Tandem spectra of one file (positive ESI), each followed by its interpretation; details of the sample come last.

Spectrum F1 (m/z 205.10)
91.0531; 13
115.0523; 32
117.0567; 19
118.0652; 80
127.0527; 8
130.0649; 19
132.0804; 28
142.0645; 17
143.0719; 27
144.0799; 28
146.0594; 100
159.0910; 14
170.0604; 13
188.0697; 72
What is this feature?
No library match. No formula scored well. tR 3.9 min.

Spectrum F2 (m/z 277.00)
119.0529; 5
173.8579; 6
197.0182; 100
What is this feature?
Likely inorganic or metal-containing ion. This scan alone may not settle the call. (p = 0.78). tR 3.9 min.

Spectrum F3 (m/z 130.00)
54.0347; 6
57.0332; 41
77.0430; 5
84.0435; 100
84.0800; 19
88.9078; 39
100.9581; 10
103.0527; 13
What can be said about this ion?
Likely inorganic or metal-containing ion. This scan alone may not settle the call. (p = 0.78). tR 3.9 min.

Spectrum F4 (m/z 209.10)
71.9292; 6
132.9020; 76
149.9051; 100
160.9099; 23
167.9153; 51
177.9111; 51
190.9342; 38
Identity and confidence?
Likely inorganic or metal-containing ion. (p = 0.80). tR 3.9 min.

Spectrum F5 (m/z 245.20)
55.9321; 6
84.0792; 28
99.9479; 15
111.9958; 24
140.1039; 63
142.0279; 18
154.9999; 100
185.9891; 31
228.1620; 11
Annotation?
Likely inorganic or metal-containing ion. This scan alone may not settle the call. (p = 0.78). tR 3.9 min.

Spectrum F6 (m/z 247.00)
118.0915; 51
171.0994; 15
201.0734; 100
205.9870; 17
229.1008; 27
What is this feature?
Likely inorganic or metal-containing ion. This scan alone may not settle the call. (p = 0.78). tR 3.9 min.

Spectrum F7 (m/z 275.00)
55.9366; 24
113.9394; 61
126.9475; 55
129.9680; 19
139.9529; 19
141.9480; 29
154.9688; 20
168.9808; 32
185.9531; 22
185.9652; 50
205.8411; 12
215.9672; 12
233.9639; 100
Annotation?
Likely inorganic or metal-containing ion. This scan alone may not settle the call. (p = 0.78). tR 3.9 min.

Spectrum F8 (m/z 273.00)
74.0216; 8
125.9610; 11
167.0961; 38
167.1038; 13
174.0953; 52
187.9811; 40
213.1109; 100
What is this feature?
Likely inorganic or metal-containing ion. This scan alone may not settle the call. (p = 0.78). tR 3.9 min.

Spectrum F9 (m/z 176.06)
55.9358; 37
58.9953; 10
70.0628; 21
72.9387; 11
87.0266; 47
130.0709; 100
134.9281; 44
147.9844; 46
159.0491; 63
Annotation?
Likely inorganic or metal-containing ion. This scan alone may not settle the call. (p = 0.78). tR 3.9 min.

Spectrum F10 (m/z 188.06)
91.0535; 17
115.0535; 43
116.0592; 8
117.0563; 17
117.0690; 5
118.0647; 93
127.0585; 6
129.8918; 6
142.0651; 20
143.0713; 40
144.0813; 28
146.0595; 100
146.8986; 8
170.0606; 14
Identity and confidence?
Likely inorganic or metal-containing ion. This scan alone may not settle the call. (p = 0.78). tR 3.9 min.

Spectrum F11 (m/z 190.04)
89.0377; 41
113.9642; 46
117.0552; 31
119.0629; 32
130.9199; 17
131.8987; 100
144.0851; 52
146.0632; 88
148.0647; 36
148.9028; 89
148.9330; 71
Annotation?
Likely inorganic or metal-containing ion. This scan alone may not settle the call. (p = 0.78). tR 3.9 min.

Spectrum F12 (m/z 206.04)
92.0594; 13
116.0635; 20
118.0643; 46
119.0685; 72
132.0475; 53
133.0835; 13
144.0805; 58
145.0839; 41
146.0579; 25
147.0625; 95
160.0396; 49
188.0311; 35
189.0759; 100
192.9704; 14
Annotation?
Likely siloxane background ion. This scan alone may not settle the call. (p = 0.93) The spectrum may be mixed. tR 3.9 min.

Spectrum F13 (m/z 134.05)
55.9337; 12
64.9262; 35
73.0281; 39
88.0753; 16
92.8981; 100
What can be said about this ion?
Likely inorganic or metal-containing ion. This scan alone may not settle the call. (p = 0.78). tR 3.9 min.

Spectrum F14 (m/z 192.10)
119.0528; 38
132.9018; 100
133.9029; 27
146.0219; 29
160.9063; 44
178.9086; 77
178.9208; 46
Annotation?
Likely inorganic or metal-containing ion. This scan alone may not settle the call. (p = 0.78). tR 3.9 min.

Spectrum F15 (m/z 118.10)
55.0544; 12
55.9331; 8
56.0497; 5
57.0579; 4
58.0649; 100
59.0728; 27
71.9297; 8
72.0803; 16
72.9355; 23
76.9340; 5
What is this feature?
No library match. No formula scored well. The spectrum may be mixed. tR 3.9 min.

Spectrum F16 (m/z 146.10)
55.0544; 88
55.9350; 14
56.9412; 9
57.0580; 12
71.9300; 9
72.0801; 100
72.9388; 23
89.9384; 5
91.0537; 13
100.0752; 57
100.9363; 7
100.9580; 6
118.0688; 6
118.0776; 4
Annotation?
Likely inorganic or metal-containing ion. This scan alone may not settle the call. (p = 0.78). tR 3.9 min.

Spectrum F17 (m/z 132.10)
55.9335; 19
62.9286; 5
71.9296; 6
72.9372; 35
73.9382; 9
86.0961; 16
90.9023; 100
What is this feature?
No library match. No formula scored well. Small ions: 86.0961 C5H12N+. The spectrum may be mixed. tR 3.9 min.

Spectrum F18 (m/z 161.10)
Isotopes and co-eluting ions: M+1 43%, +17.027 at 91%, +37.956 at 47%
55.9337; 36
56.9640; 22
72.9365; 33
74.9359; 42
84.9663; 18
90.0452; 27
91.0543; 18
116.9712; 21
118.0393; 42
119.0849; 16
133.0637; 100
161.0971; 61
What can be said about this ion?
Likely inorganic or metal-containing ion. This scan alone may not settle the call. (p = 0.78). tR 3.9 min.

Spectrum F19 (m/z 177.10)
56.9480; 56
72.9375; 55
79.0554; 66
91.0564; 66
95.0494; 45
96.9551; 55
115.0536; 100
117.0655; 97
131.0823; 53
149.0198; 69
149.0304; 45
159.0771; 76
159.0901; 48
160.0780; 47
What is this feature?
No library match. No formula scored well. Small ions: 95.0494 C6H7O+. tR 3.9 min.

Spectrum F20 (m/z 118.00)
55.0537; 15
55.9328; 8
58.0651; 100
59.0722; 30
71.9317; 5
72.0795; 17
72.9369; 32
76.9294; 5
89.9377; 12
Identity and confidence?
Likely inorganic or metal-containing ion. This scan alone may not settle the call. (p = 0.78). tR 3.9 min.

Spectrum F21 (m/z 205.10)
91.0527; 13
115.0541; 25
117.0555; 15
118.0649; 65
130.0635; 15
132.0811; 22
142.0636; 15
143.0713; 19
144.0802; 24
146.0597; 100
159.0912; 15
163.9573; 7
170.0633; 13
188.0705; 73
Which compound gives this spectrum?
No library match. No formula scored well. Small ions: 115.0541 C9H7+. tR 3.9 min.

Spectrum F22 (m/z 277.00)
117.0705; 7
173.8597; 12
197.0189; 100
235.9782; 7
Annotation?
Likely inorganic or metal-containing ion. This scan alone may not settle the call. (p = 0.78). tR 3.9 min.

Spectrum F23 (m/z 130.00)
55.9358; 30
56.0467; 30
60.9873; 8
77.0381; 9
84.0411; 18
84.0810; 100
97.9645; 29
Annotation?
Likely inorganic or metal-containing ion. This scan alone may not settle the call. (p = 0.78). tR 3.9 min.

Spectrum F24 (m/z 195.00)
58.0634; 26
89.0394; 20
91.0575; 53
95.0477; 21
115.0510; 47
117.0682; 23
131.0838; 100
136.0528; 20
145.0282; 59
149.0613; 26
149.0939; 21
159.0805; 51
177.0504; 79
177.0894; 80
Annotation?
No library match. No formula scored well. tR 3.9 min.

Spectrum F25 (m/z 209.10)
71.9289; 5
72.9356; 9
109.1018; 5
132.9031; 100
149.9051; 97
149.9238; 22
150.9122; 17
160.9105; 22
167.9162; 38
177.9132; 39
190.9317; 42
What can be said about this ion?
Likely inorganic or metal-containing ion. (p = 0.80). tR 3.9 min.

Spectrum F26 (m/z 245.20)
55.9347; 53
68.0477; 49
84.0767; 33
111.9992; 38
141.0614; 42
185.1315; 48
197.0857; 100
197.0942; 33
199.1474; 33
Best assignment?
Likely inorganic or metal-containing ion. This scan alone may not settle the call. (p = 0.78). tR 3.9 min.

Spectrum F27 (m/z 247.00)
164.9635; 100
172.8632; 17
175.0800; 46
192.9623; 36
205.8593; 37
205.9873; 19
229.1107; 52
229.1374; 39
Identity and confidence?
Likely inorganic or metal-containing ion. This scan alone may not settle the call. (p = 0.78). tR 3.9 min.

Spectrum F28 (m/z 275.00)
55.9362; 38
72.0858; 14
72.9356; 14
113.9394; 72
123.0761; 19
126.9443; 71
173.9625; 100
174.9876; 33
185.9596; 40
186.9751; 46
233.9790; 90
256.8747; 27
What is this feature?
Likely inorganic or metal-containing ion. This scan alone may not settle the call. (p = 0.78). tR 3.9 min.

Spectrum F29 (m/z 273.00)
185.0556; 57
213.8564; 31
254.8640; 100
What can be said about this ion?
Likely inorganic or metal-containing ion. This scan alone may not settle the call. (p = 0.78). tR 3.9 min.

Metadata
Sample origin: Mus musculus
Mass spectrometer: ABI Sciex 5600 TripleTOF
Genotype: wild type
Treatment: none (chow diet)
Material: serum
Sample: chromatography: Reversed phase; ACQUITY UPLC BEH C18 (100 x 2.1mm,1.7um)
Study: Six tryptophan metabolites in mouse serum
